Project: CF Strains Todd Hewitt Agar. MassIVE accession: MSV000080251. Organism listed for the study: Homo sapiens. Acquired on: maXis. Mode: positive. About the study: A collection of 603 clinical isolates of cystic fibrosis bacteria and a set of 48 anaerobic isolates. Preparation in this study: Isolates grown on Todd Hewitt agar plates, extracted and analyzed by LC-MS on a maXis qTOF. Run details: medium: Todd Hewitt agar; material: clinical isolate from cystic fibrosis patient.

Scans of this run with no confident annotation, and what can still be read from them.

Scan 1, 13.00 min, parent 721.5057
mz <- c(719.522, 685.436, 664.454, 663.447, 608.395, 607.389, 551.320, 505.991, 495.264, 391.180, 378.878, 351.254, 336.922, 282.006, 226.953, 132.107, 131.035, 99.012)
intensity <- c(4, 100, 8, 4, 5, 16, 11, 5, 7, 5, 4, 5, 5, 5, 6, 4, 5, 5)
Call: Best ion formula, uncertain: C44H70N2O4P+. Another ion of the same compound would help confirm this. Much of the strong signal is not assigned to this ion.

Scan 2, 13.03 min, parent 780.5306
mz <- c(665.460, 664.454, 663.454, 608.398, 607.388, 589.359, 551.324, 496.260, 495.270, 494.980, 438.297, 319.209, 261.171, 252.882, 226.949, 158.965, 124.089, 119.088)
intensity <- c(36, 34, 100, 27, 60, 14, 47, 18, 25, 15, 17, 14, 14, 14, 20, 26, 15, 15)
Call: No formula scored well. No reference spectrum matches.

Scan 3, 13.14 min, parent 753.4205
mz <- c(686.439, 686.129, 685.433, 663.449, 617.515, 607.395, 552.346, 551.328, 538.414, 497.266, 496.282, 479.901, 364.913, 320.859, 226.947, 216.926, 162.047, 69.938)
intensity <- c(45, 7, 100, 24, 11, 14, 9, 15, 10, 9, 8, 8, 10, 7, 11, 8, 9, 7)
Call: No formula scored well. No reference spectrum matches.

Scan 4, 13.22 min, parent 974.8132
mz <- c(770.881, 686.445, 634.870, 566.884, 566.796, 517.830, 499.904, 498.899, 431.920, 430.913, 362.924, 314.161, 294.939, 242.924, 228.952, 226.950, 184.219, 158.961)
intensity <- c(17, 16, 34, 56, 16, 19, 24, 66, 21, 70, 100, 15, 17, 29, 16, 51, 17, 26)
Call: Best ion formula, uncertain: C63H108NO6+. Much of the strong signal is not assigned to this ion.

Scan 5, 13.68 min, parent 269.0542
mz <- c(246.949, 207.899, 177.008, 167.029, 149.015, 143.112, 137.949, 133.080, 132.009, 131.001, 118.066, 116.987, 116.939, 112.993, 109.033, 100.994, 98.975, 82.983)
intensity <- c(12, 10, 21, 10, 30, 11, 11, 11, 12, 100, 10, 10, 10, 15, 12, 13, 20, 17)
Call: Fragments with one fitting formula: 118.066 C8H8N+. No formula scored well. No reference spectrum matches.
